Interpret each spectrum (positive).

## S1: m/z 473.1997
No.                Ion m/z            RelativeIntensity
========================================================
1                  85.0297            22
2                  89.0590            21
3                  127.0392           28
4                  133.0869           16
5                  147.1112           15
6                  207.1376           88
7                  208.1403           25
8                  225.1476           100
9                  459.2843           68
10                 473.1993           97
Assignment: Best ion formula, uncertain: C22H33O11+. RT = 127 s.
Annotated peaks: m/z 89.0590 C4H9O2+ | m/z 127.0392 C6H7O3+ | m/z 207.1376 C13H19O2+ | m/z 225.1476 C13H21O3+ | m/z 473.1993 precursor

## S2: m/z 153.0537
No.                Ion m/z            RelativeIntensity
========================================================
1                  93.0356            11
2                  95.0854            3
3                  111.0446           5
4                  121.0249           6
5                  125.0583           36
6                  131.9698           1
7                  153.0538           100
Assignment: [M+H]+ of C8H8O3, probably Vanillin, COc1cc(C=O)ccc1O. A better scan would help confirm this. RT = 114 s.
Annotated peaks: m/z 111.0446 C6H7O2+ | m/z 125.0583 C7H9O2+ | m/z 153.0538 precursor
Candidates for C8H8O3 [M+H]+, with the chance of each: Vanillin, COc1cc(C=O)ccc1O 0.90 | something else 0.10

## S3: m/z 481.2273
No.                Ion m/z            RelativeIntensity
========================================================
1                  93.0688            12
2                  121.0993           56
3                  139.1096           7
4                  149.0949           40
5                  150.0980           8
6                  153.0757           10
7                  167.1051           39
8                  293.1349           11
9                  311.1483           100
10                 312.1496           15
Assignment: Ion formula C21H37O12+; adduct and structure open. RT = 122 s.
Annotated peaks: m/z 93.0688 C7H9+ | m/z 121.0993 C9H13+ | m/z 149.0949 C10H13O+ | m/z 153.0757 C5H13O5+ | m/z 167.1051 C10H15O2+

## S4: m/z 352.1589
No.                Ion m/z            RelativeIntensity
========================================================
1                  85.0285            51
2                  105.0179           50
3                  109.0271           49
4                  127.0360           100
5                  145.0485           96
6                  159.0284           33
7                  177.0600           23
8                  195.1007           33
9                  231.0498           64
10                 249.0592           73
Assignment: Ion formula C14H26NO9+; adduct and structure open. RT = 120 s.
Annotated peaks: m/z 85.0285 C4H5O2+ | m/z 105.0179 C3H5O4+ | m/z 109.0271 C6H5O2+ | m/z 145.0485 C6H9O4+ | m/z 159.0284 C6H7O5+ | m/z 195.1007 C11H15O3+ | m/z 249.0592 C9H13O8+

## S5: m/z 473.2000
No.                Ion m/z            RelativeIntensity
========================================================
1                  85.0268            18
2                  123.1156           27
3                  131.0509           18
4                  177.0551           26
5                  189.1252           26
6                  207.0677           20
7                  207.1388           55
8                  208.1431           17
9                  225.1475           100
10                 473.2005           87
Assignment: Best ion formula, uncertain: C22H33O11+. RT = 123 s.
Annotated peaks: m/z 85.0268 C4H5O2+ | m/z 123.1156 C9H15+ | m/z 177.0551 C10H9O3+ | m/z 189.1252 C13H17O+ | m/z 225.1475 C13H21O3+ | m/z 473.2005 precursor

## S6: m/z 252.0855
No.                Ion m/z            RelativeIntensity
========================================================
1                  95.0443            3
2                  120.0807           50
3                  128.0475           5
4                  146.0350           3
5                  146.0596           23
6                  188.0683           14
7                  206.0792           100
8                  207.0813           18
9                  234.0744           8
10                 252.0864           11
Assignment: [M+H]+ of C12H13NO5, probably n-carboxyacetyl-d-phenylalanine, O=C(O)CC(=O)NC(Cc1ccccc1)C(=O)O. RT = 119 s.
Annotated peaks: m/z 120.0807 C8H10N+ phenylalanine immonium | m/z 128.0475 C9H6N+ | m/z 146.0596 C9H8NO+ | m/z 188.0683 C11H10NO2+ | m/z 206.0792 C11H12NO3+ | m/z 234.0744 C12H12NO4+ | m/z 252.0864 precursor
Candidates for C12H13NO5 [M+H]+, with the chance of each: n-carboxyacetyl-d-phenylalanine, O=C(O)CC(=O)NC(Cc1ccccc1)C(=O)O 0.72 | something else 0.28

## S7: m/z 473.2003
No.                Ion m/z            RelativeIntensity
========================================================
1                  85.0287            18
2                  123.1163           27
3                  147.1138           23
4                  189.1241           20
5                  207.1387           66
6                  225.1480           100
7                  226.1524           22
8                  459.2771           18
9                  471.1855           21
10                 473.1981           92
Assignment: Best ion formula, uncertain: C22H33O11+. RT = 125 s

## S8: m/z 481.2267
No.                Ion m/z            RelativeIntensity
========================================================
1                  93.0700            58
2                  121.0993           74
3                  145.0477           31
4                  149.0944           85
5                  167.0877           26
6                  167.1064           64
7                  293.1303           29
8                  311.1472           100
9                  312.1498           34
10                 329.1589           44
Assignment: Ion formula C21H37O12+; adduct and structure open. A better scan would help confirm this. RT = 123 s

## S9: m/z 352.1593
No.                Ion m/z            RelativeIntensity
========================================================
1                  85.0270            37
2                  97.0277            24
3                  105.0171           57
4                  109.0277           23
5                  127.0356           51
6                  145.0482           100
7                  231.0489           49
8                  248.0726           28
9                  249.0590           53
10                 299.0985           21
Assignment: Best ion formula, uncertain: C14H26NO9+. RT = 121 s.
Annotated peaks: m/z 85.0270 C4H5O2+ | m/z 97.0277 C5H5O2+ | m/z 105.0171 C3H5O4+ | m/z 109.0277 C6H5O2+ | m/z 145.0482 C6H9O4+ | m/z 249.0590 C9H13O8+
Candidates for C14H25NO9 [M+H]+, with the chance of each: COC1OC(COC(=O)CNC(=O)OC(C)(C)C)C(O)C(O)C1O 0.14 | CC(NC(=O)OC(C)(C)C)C(=O)OCC1OC(O)C(O)C(O)C1O 0.05 | something else 0.81

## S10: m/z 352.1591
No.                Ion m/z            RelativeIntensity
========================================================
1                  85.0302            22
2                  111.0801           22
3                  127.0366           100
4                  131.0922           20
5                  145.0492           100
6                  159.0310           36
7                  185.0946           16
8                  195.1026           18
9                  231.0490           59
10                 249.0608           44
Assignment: Ion formula C14H26NO9+; adduct and structure open. A better scan would help confirm this. RT = 119 s

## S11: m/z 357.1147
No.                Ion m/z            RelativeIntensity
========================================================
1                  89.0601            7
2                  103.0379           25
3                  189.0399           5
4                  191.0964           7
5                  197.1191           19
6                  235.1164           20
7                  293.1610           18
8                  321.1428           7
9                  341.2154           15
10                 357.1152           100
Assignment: Best ion formula, uncertain: C14H22NaO9+. This ion alone may not settle the call. RT = 115 s

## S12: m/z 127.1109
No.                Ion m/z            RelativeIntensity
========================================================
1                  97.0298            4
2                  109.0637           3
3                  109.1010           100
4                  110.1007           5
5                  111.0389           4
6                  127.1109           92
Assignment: Ion C8H15O+, likely [M+H]+ of C8H14O; structure open. RT = 119 s.
Annotated peaks: m/z 109.1010 C8H13+ | m/z 127.1109 precursor

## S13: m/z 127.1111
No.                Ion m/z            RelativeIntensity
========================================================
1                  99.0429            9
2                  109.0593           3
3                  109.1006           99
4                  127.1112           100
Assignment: Ion C8H15O+, likely [M+H]+ of C8H14O; structure open. A better scan would help confirm this. RT = 117 s.
Annotated peaks: m/z 109.1006 C8H13+ | m/z 127.1112 precursor

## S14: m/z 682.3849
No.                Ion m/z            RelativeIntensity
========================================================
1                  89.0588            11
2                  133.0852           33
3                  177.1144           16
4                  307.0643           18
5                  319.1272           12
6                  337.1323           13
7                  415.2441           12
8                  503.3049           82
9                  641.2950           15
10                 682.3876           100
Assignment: Ion C28H60NO17+, likely [M+NH4]+ of C28H56O17; structure open. A better scan would help confirm this. RT = 124 s.
Annotated peaks: m/z 89.0588 C4H9O2+ | m/z 133.0852 C6H13O3+ | m/z 307.0643 C11H15O10+ | m/z 503.3049 C22H47O12+ | m/z 682.3876 precursor
Candidates for C28H56O17 [M+NH4]+, with the chance of each: OCCOCCOCCOCCOCCOCCOCCOCCOCCOCCOCCOC1OC(CO)C(O)C(O)C1O (in silico) 0.18 | something else 0.82

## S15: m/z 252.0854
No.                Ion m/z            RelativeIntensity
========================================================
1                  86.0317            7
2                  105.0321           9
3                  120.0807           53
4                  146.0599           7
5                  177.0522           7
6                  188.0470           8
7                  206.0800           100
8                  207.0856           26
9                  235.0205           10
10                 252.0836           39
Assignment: Tentatively n-carboxyacetyl-d-phenylalanine, O=C(O)CC(=O)NC(Cc1ccccc1)C(=O)O (C12H13NO5, [M+H]+). RT = 116 s.
Annotated peaks: m/z 105.0321 C7H5O+ | m/z 120.0807 C8H10N+ | m/z 146.0599 C9H8NO+ | m/z 177.0522 C10H9O3+ | m/z 206.0800 C11H12NO3+ | m/z 252.0836 precursor
Candidates for C12H13NO5 [M+H]+, with the chance of each: n-carboxyacetyl-d-phenylalanine, O=C(O)CC(=O)NC(Cc1ccccc1)C(=O)O 0.63 | something else 0.37

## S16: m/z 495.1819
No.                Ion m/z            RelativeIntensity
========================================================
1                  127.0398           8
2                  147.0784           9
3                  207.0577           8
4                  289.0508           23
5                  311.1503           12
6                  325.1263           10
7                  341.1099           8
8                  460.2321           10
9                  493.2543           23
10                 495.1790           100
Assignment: Best ion formula, uncertain: C24H31O11+. A better scan would help confirm this. RT = 124 s

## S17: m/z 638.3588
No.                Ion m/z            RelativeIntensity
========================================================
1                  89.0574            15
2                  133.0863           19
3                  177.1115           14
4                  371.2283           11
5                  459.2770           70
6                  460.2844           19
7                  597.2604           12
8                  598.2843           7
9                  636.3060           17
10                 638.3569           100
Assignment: Ion formula C26H56NO16+; adduct and structure open. Likely class: Organooxygen compounds. A better scan would help confirm this. RT = 117 s.
Annotated peaks: m/z 133.0863 C6H13O3+ | m/z 177.1115 C8H17O4+ | m/z 371.2283 C16H35O9+ | m/z 459.2770 C20H43O11+ | m/z 460.2844 C23H42NO8+ | m/z 638.3569 precursor

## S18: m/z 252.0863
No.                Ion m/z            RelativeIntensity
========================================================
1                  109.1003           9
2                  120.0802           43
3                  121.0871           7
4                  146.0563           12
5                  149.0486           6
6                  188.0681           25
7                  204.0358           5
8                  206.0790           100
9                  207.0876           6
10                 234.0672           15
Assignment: [M+H]+ of C12H13NO5, probably n-carboxyacetyl-d-phenylalanine, O=C(O)CC(=O)NC(Cc1ccccc1)C(=O)O. Likely class: Carboxylic acids and derivatives. RT = 115 s.
Annotated peaks: m/z 120.0802 C8H10N+ phenylalanine immonium | m/z 188.0681 C11H10NO2+ | m/z 206.0790 C11H12NO3+
Candidates for C12H13NO5 [M+H]+, with the chance of each: n-carboxyacetyl-d-phenylalanine, O=C(O)CC(=O)NC(Cc1ccccc1)C(=O)O 0.71 | something else 0.29

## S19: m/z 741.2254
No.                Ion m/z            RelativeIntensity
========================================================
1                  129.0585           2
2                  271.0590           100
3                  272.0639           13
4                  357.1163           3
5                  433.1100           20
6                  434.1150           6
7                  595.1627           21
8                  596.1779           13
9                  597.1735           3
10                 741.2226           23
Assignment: Ion C33H41O19+, likely [M+H]+ of C33H40O19; structure open. RT = 117 s.
Annotated peaks: m/z 271.0590 C15H11O5+ | m/z 433.1100 C21H21O10+ | m/z 595.1627 C27H31O15+ | m/z 741.2226 precursor

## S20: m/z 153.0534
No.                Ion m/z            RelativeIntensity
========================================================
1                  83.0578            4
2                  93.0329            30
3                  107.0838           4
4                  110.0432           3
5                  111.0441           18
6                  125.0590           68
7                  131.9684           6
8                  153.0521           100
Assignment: Tentative formulas, best first: C8H9O3+, score 0.43. Precursor loses CO to 125.0590, C2H4O2 to 93.0329. Small ions: 111.0441 C6H7O2+. RT = 116 s

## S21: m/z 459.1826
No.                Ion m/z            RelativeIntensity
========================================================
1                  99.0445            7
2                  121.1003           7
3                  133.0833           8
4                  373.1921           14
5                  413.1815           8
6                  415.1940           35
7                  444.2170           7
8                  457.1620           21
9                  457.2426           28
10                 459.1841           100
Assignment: Precursor loses CO2 to 415.1940. Small ions: 121.1003 C9H13+, 99.0445 C5H7O2+. RT = 124 s

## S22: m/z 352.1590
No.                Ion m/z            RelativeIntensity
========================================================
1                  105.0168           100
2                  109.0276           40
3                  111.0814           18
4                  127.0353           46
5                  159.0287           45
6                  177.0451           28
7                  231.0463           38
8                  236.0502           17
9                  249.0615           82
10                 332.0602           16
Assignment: Best ion formula, uncertain: C14H26NO9+. RT = 116 s

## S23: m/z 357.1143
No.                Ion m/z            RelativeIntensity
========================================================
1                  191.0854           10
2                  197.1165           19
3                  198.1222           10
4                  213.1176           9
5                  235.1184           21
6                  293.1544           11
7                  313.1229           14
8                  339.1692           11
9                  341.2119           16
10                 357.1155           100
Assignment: Best ion formula, uncertain: C14H22NaO9+. This ion alone may not settle the call. RT = 116 s

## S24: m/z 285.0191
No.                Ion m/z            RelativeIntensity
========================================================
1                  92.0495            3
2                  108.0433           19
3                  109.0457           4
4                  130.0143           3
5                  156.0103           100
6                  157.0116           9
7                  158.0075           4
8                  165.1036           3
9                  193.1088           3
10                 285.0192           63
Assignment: [M+H]+ of C10H9ClN4O2S, probably Sulfachloropyridazine, Nc1ccc(S(=O)(=O)Nc2ccc(Cl)nn2)cc1. RT = 126 s.
Annotated peaks: m/z 108.0433 C6H6NO+ | m/z 156.0103 C6H6NO2S+ | m/z 285.0192 precursor
Candidates for C10H9ClN4O2S [M+H]+, with the chance of each: Sulfachloropyridazine, Nc1ccc(S(=O)(=O)Nc2ccc(Cl)nn2)cc1 0.88 | Sulfaclozine, Nc1ccc(S(=O)(=O)Nc2cncc(Cl)n2)cc1 0.04 | something else 0.08

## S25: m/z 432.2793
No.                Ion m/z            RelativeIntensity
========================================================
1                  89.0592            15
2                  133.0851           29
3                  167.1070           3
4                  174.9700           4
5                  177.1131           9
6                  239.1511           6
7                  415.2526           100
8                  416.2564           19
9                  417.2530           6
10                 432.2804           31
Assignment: [M+NH4]+ of C18H38O10, probably Nonaethylene glycol, OCCOCCOCCOCCOCCOCCOCCOCCOCCO. Likely class: Organooxygen compounds. RT = 118 s.
Annotated peaks: m/z 89.0592 C4H9O2+ | m/z 133.0851 C6H13O3+ | m/z 415.2526 C18H39O10+ | m/z 432.2804 precursor
Candidates for C18H38O10 [M+NH4]+, with the chance of each: Nonaethylene glycol, OCCOCCOCCOCCOCCOCCOCCOCCOCCO 0.84 | something else 0.16

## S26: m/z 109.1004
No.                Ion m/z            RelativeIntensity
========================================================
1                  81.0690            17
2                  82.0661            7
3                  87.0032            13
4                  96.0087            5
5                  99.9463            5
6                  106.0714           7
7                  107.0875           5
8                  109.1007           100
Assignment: Ion formula C8H13+; adduct and structure open. A better scan would help confirm this. RT = 119 s

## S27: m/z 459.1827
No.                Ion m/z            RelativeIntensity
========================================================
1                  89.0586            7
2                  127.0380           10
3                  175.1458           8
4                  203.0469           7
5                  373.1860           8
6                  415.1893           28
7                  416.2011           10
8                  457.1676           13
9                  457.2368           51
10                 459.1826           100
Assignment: Precursor loses CO2 to 415.1893. Small ions: 89.0586 C4H9O2+. RT = 126 s

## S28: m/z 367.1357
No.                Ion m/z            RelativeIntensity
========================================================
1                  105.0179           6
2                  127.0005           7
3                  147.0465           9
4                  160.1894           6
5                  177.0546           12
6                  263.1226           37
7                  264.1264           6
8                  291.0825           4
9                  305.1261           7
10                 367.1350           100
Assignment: Best ion formula, uncertain: C16H24NaO8+. A better scan would help confirm this. RT = 110 s.
Annotated peaks: m/z 105.0179 C3H5O4+ | m/z 127.0005 C3H4NaO4+ | m/z 177.0546 C10H9O3+ | m/z 263.1226 C13H20NaO4+ | m/z 367.1350 precursor

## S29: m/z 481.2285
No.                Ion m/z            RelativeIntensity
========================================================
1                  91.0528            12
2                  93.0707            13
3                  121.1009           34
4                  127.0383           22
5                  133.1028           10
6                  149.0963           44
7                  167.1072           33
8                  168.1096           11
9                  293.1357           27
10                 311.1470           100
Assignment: Ion formula C21H37O12+; adduct and structure open. A better scan would help confirm this. RT = 120 s

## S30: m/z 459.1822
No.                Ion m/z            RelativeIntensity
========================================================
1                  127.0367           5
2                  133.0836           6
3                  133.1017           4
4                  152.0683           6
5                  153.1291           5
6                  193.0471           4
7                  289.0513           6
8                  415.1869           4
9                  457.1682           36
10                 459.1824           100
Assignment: Best ion formula, uncertain: C19H32NaO11+. This spectrum alone may not be enough to confirm it. RT = 112 s

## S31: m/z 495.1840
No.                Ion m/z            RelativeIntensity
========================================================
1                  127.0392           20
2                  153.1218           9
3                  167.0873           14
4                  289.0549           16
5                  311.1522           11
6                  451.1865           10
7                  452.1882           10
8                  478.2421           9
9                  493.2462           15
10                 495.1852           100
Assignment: Best ion formula, uncertain: C24H31O11+. A better scan would help confirm this. RT = 126 s

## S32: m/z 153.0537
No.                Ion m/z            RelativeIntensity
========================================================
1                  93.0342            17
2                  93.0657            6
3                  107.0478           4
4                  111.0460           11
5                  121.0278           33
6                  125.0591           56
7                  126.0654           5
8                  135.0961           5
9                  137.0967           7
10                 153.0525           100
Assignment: [M+H]+ of C8H8O3, probably Vanillin, COc1cc(C=O)ccc1O. RT = 113 s.
Annotated peaks: m/z 93.0342 C6H5O+ | m/z 107.0478 C7H7O+ | m/z 121.0278 C7H5O2+ | m/z 125.0591 C7H9O2+ | m/z 153.0525 precursor
Candidates for C8H8O3 [M+H]+, with the chance of each: Vanillin, COc1cc(C=O)ccc1O 0.89 | something else 0.11

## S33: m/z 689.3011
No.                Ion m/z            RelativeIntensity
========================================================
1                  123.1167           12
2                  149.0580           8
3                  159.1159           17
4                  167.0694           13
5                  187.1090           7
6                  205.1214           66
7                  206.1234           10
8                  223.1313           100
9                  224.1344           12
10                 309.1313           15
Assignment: Best ion formula, uncertain: C32H49O16+. RT = 110 s.
Annotated peaks: m/z 123.1167 C9H15+ | m/z 149.0580 C9H9O2+ | m/z 159.1159 C12H15+ | m/z 167.0694 C9H11O3+ | m/z 205.1214 C13H17O2+ | m/z 223.1313 C13H19O3+ | m/z 309.1313 C16H21O6+

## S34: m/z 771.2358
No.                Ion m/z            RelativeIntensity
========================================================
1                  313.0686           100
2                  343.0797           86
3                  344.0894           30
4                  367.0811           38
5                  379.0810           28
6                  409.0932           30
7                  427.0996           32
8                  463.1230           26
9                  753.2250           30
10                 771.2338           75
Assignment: Ion C34H43O20+, likely [M+H]+ of C34H42O20; structure open. RT = 125 s.
Annotated peaks: m/z 313.0686 C17H13O6+ | m/z 343.0797 C18H15O7+ | m/z 367.0811 C20H15O7+ | m/z 379.0810 C21H15O7+ | m/z 409.0932 C15H21O13+ | m/z 427.0996 C22H19O9+ | m/z 463.1230 C22H23O11+ | m/z 753.2250 C34H41O19+ | m/z 771.2338 precursor
Candidates for C34H42O20 [M+H]+, with the chance of each: 7-O-[alpha-rhamnosyl-(1->2)-glucosyl]isoscoparin, COc1cc(-c2cc(=O)c3c(O)c(C4OC(CO)C(O)C(O)C4O)c(OC4OC(CO)C(O)C(O)C4OC4OC(C)C(O)C(O)C4O)cc3o2)ccc1O 0.25 | something else 0.75

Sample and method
Sample origin: Citrus sinensis
Mass spectrometer: maXis 4G
Extract: ethanol (100%)
Material: leaf
Data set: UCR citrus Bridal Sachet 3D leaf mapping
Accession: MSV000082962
